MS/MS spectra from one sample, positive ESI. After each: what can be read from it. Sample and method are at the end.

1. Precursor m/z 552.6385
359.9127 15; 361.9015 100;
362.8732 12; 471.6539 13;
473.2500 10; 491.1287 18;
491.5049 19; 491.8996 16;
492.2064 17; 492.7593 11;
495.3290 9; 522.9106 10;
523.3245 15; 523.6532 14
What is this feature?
Likely inorganic or metal-containing ion. Elutes at 1106 s.

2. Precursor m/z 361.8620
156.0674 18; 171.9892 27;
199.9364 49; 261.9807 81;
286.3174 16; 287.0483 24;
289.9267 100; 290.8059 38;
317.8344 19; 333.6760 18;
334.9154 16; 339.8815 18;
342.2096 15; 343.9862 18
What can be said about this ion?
Likely inorganic or metal-containing ion. Elutes at 1116 s.

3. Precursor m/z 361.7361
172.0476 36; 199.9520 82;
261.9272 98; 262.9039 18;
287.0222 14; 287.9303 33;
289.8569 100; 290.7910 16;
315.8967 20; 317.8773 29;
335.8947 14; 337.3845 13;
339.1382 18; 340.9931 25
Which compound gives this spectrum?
Likely inorganic or metal-containing ion. Elutes at 1123 s.

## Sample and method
Source: Fungi
MS platform: amaZon X
Preparation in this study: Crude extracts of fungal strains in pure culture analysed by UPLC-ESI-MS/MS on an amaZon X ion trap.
Material: crude extract of pure fungal culture
Setting: root endosphere isolate
Method: UPLC-ESI-MS/MS, amaZon X
Data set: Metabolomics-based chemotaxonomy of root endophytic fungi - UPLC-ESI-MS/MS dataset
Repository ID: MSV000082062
